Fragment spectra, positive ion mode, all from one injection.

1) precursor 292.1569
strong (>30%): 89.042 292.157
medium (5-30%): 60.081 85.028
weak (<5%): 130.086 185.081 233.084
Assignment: Fragments: 89.042 C4H9S+, 85.028 C4H5O2+. Ion formula probably C13H26NO4S+. Confidence 0.78. Retention time: 2.2 min.

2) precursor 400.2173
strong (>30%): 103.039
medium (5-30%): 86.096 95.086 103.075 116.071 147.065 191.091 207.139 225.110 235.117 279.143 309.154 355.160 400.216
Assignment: Likely magnesium adduct ion: MgC18H34NO7+. Confidence 0.54. Retention time: 2.2 min.

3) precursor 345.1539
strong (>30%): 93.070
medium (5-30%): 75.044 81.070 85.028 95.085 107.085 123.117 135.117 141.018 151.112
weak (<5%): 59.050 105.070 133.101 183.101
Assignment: Ion formula probably C16H25O8+. Confidence 0.83. Retention time: 2.2 min.

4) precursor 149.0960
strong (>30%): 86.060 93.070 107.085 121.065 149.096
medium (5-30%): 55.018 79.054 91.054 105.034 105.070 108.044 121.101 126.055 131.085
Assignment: Precursor loses H2O to 131.085, CO to 121.101, C2H4 to 121.065, C2H2O to 107.085. Composition C10H13O+; not identified further. Confidence 1.00. Retention time: 2.3 min.

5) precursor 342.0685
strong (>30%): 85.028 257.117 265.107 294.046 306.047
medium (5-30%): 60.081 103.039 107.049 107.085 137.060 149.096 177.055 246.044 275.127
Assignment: Likely calcium adduct ion: CaC13H20NO5S+. Confidence 0.55. Retention time: 2.3 min.

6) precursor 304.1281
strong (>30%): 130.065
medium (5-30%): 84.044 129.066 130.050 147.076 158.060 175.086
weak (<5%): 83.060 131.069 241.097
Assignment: Peaks explained: 158.060 C10H8NO+, 147.076 C5H11N2O3+, 130.065 C9H8N+, 130.050 C5H8NO3+, 129.066 C5H9N2O2+, 84.044 C4H6NO+. [M+H]+ of C15H17N3O4, probably indol-3-ylacetylglutamine, NC(=O)CCC(NC(=O)Cc1c[nH]c2ccccc12)C(=O)O. Class: Carboxylic acids and derivatives. Confidence 0.72. Retention time: 2.3 min.
Candidates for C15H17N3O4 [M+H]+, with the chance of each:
  indol-3-ylacetylglutamine, NC(=O)CCC(NC(=O)Cc1c[nH]c2ccccc12)C(=O)O: 0.72
  something else: 0.28

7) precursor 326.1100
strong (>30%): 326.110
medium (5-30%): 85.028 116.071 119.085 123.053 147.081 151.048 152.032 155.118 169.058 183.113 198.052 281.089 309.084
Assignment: Precursor loses NH3 to 309.084, CH3NO to 281.089. Fragment formulas: 309.084 C15H14N2NaO4+, 85.028 C4H5O2+. Ion formula probably C15H17N3NaO4+. Confidence 0.56. Retention time: 2.3 min.
Candidates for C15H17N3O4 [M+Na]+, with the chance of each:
  indol-3-ylacetylglutamine, NC(=O)CCC(NC(=O)Cc1c[nH]c2ccccc12)C(=O)O: 0.35
  something else: 0.65

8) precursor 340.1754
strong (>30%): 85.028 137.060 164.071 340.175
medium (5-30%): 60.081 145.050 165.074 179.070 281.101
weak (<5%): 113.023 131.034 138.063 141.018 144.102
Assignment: Ion C17H26NO6+, likely [M+H]+ of C17H25NO6; structure open. Class: Fatty Acyls. Confidence 0.86. Retention time: 2.3 min.
Candidates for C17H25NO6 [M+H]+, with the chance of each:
  COc1cc(CCC(=O)OC(CC(=O)[O-])C[N+](C)(C)C)ccc1O (in silico): 0.16
  something else: 0.84

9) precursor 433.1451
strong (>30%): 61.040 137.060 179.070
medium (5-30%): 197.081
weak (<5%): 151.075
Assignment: Formula candidates: C17H25N2O11+ 0.35. Retention time: 2.3 min.

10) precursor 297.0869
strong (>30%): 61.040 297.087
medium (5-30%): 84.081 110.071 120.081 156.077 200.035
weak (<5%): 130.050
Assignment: Ion C11H18N2NaO4S+, likely [M+Na]+ of C11H18N2O4S; structure open. Class: Carboxylic acids and derivatives. This ion alone may not settle the call. Confidence 0.89. Retention time: 2.3 min.

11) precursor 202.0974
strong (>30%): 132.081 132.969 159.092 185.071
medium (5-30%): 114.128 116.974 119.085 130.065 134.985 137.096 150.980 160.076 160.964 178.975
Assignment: Precursor loses NH3 to 185.071, HNCO to 159.092. Fragment formulas: 159.092 C10H11N2+, 132.081 C9H10N+. Ion formula probably C11H12N3O+. Confidence 0.76. Retention time: 2.3 min.

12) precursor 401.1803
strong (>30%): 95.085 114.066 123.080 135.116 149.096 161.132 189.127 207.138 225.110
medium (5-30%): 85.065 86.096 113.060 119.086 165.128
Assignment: Fragments with one fitting formula: 149.096 C10H13O+, 135.116 C10H15+, 123.080 C8H11O+, 114.066 C4H8N3O+, 95.085 C7H11+. Retention time: 2.3 min.

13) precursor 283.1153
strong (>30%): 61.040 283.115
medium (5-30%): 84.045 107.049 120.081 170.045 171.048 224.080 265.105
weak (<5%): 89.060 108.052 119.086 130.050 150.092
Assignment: Precursor loses H2O to 265.105. Fragments with one fitting formula: 150.092 C9H12NO+, 130.050 C5H8NO3+, 120.081 C8H10N+, 107.049 C7H7O+, 84.045 C4H6NO+. Retention time: 2.3 min.

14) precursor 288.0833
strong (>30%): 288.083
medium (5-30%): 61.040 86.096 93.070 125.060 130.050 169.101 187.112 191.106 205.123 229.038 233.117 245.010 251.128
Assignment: Fragments: 130.050 C5H8NO3+, 125.060 C7H9O2+, 93.070 C7H9+. Ion formula probably C13H15NNaO5+. Confidence 0.81. Retention time: 2.3 min.

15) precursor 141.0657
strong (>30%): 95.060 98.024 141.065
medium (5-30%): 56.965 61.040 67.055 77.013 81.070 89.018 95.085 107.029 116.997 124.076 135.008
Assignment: Precursor loses CH2O2 to 95.060. Ion C6H9N2O2+, likely [M+H]+ of C6H8N2O2; structure open. Confidence 0.89. Retention time: 2.3 min.

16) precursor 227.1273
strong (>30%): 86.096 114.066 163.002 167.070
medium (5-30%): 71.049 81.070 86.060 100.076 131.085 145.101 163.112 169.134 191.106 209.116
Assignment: The ion at 114.066 would be the monomer if this is a proton-bound dimer. Precursor loses 2 H2O to 191.106, CH2O2 + H2O to 163.112, C6H10O4 to 81.070. Fragments with one fitting formula: 169.134 C9H17N2O+, 163.112 C11H15O+, 86.096 C5H12N+, 81.070 C6H9+, 71.049 C4H7O+. Retention time: 2.3 min.

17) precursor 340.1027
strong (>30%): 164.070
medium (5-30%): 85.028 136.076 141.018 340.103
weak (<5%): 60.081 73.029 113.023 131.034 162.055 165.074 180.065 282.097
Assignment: Precursor loses C6H8O6 to 164.070. Ion C15H18NO8+, likely [M+H]+ of C15H17NO8; structure open. Class: Organooxygen compounds. Confidence 0.76. Retention time: 2.3 min.
Candidates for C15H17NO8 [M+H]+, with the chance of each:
  C=CC(=O)Nc1ccc(OC2OC(C(=O)O)C(O)C(O)C2O)cc1: 0.05
  6-Hydroxy-5-methoxyindole glucuronide, COc1cc2cc[nH]c2cc1OC1OC(C(=O)O)C(O)C(O)C1O: 0.05
  5-Hydroxy-6-methoxyindole glucuronide, COc1cc2[nH]ccc2cc1OC1OC(C(=O)O)C(O)C(O)C1O: 0.04
  something else: 0.86

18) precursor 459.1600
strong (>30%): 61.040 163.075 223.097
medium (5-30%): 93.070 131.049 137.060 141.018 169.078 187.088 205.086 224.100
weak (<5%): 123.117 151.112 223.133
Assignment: Fragments with one fitting formula: 141.018 C6H5O4+, 137.060 C8H9O2+, 93.070 C7H9+. Formula candidates: C19H27N2O11+ 0.86. If right, neutral C19H26N2O11, [M+H]+. Retention time: 2.3 min.

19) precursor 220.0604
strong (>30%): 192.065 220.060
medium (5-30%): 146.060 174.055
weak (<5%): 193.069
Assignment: Precursor loses CO to 192.065, CH2O2 to 174.055. [M+H]+ of C11H9NO4; best candidate, uncertain: 4-hydroxy-8-methoxyquinoline-2-carboxylic acid, COc1cccc2c(O)cc(C(=O)O)nc12. Class: Quinolines and derivatives. Confidence 0.56. Retention time: 2.3 min.
Candidates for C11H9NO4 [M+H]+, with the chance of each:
  4-hydroxy-8-methoxyquinoline-2-carboxylic acid, COc1cccc2c(O)cc(C(=O)O)nc12: 0.56
  something else: 0.44

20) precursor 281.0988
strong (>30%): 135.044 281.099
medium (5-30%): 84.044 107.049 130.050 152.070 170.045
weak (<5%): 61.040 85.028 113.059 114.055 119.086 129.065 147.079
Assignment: Ion formula probably C12H18NaO6+. This ion alone may not settle the call. Retention time: 2.3 min.

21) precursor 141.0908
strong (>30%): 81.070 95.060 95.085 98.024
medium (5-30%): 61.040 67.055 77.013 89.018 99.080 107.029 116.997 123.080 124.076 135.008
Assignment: Precursor loses C2H2O to 99.080, CH2O2 to 95.085, C2H4O2 to 81.070. Ion C8H13O2+, likely [M+H]+ of C8H12O2; structure open. Some main peaks are unassigned, so the spectrum may be mixed. Retention time: 2.4 min.

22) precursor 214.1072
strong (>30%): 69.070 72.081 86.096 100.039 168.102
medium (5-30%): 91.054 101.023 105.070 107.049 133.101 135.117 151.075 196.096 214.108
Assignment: Precursor loses H2O to 196.096, CH2O2 to 168.102. Tentatively 2-(3-carboxypropanoylamino)-3-methylpentanoic acid, CCC(C)C(NC(=O)CCC(=O)O)C(=O)O or a related isomer (C10H17NO5, [M+H-H2O]+). Class: Carboxylic acids and derivatives. Confidence 0.51. Retention time: 2.4 min.
Candidates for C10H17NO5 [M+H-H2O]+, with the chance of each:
  2-(3-carboxypropanoylamino)-3-methylpentanoic acid, CCC(C)C(NC(=O)CCC(=O)O)C(=O)O: 0.33
  something else: 0.67

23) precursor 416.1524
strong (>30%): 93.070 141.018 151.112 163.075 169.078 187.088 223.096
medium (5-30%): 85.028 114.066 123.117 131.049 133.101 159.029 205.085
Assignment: Ion formula probably C18H26NO10+. This scan alone may not settle the call. Confidence 0.70. Retention time: 2.4 min.
Candidates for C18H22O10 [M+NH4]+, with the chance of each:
  COc1cc(CC2CCC(=O)O2)ccc1OC1OC(C(=O)O)C(O)C(O)C1O: 0.16
  COc1ccc(CC2CCC(=O)O2)cc1OC1OC(C(=O)O)C(O)C(O)C1O: 0.05
  something else: 0.79

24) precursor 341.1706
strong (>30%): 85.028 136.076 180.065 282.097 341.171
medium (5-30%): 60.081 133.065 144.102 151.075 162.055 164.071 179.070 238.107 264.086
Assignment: Precursor loses C3H9N to 282.097. Fragments: 282.097 C13H16NO6+, 136.076 C8H10NO+, 85.028 C4H5O2+. Ion formula probably C16H25N2O6+. Confidence 0.66. Retention time: 2.4 min.

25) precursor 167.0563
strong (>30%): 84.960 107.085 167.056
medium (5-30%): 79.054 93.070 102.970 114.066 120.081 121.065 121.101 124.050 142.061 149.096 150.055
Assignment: Precursor loses HNCO to 124.050. Ion C6H7N4O2+, likely [M+H]+ of C6H6N4O2; structure open. Some main peaks are unassigned, so the spectrum may be mixed. Retention time: 2.4 min.

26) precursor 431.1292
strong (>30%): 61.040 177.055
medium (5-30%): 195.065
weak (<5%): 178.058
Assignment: Formula candidates: C17H23N2O11+ 0.85. If right, neutral C17H22N2O11, [M+H]+. Retention time: 2.4 min.

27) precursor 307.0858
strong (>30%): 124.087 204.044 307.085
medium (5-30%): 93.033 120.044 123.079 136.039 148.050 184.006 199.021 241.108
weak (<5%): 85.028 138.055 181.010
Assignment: [M+H]+ of C13H14N4O3S, probably Cc1cc(C)nc(NS(=O)(=O)c2ccc(NC=O)cc2)n1. Class: Benzene and substituted derivatives. Confidence 0.70. Retention time: 2.4 min.
Candidates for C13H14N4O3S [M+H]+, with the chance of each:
  Cc1cc(C)nc(NS(=O)(=O)c2ccc(NC=O)cc2)n1: 0.70
  something else: 0.30

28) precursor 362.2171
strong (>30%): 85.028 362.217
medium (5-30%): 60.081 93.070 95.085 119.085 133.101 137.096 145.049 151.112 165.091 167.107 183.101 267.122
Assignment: Assigned ions: 93.070 C7H9+, 85.028 C4H5O2+. Tentatively the lipid CAR 10:1;O3 (C17H31NO7, [M+H]+). Confidence 0.51. Retention time: 2.4 min.

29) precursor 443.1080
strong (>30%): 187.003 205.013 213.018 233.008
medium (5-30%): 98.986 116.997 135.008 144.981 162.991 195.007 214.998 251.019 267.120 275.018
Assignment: Formula candidates: C13H25N4O9P2+ 0.09. Retention time: 2.4 min.

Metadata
Sample origin: Homo sapiens
MS platform: Q Exactive
Sample: material: urine; clinical group: type 1 diabetes, overweight; method: C18 RP-UHPLC, positive mode, Q Exactive
Data set: IIN - Seed Urine Data
Repository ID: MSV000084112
